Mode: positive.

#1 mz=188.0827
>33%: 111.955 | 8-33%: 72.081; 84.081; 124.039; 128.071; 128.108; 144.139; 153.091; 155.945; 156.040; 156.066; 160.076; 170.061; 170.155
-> By mass alone: 128.108 C7H14NO+, 84.081 C5H10N+, 72.081 C4H10N+. Possible markers: 84.081 (lysine or pipecolate immonium). tR 11.6 min.

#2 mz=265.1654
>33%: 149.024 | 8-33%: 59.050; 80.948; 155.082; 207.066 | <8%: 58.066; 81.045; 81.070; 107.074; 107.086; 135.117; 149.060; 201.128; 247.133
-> Ion formula probably C12H25O6+. This spectrum alone may not be enough to confirm it. Much of the strong signal is not assigned to this ion. tR 11.6 min.

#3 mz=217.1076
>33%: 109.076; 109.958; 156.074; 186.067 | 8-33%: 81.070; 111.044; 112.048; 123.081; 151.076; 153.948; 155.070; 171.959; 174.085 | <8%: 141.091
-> Ion formula probably C10H17O5+. This spectrum alone may not be enough to confirm it. Much of the strong signal is not assigned to this ion. tR 11.7 min.

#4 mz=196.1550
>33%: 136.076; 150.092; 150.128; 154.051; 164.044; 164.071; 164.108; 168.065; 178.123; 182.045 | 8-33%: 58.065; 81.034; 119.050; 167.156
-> Unassigned. tR 11.7 min.

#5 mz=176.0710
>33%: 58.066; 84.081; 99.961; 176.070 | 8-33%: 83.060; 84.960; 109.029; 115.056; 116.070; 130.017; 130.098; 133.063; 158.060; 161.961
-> Neutral losses: H2O to 158.060. Ion formula probably C10H10NO2+. This spectrum alone may not be enough to confirm it. tR 11.7 min.

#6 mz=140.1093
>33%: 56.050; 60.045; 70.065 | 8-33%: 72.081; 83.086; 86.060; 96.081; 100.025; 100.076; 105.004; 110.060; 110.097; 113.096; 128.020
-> By mass alone: 60.045 C2H6NO+, 56.050 C3H6N+. tR 11.8 min.

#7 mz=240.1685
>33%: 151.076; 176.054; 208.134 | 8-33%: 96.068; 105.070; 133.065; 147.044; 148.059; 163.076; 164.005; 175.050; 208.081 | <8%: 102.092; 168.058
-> By mass alone: 102.092 C5H12NO+. tR 11.8 min.

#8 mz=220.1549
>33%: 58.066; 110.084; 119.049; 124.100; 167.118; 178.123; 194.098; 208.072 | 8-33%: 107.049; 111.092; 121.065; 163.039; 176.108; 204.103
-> By mass alone: 111.092 C6H11N2+, 58.066 C3H8N+. tR 11.9 min.

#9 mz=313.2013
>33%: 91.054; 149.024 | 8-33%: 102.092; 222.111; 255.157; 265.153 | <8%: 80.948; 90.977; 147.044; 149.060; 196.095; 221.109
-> Ion formula probably C17H29O5+. This spectrum alone may not be enough to confirm it. tR 11.9 min.

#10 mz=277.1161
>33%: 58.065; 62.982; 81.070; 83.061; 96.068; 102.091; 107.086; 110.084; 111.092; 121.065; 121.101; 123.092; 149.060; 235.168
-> By mass alone: 121.101 C9H13+, 111.092 C6H11N2+, 83.061 C4H7N2+. tR 12.0 min.

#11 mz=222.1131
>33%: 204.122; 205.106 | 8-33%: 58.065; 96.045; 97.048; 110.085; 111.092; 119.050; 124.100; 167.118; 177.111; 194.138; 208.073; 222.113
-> Ion formula probably C12H16NO3+. Much of the strong signal is not assigned to this ion. tR 12.0 min.

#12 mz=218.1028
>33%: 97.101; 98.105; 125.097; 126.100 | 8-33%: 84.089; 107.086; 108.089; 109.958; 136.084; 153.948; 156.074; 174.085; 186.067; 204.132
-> No annotation. tR 12.0 min.

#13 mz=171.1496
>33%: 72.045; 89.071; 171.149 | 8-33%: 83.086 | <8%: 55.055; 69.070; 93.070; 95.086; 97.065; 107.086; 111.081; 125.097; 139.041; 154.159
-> Tentatively 3-Cyclohexyl-1,1-dimethylurea, CN(C)C(=O)NC1CCCCC1 (C9H18N2O, [M+H]+). tR 12.1 min.
Ranked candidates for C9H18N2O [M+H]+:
  3-Cyclohexyl-1,1-dimethylurea, CN(C)C(=O)NC1CCCCC1 63%
  not listed 37%

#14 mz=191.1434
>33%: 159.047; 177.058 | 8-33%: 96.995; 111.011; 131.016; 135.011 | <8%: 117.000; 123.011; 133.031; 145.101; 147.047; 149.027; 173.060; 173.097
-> Ion formula probably C13H19O+. Much of the strong signal is not assigned to this ion. tR 12.1 min.

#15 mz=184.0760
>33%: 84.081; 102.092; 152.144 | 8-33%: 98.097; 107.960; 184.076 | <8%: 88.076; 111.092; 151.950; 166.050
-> By mass alone: 88.076 C4H10NO+. tR 12.2 min.

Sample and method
Mass spectrometer: Q Exactive
Preparation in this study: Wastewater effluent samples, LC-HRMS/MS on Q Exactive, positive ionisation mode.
Method: positive mode LC-MS/MS Q Exactive
Material: wastewater effluent
Data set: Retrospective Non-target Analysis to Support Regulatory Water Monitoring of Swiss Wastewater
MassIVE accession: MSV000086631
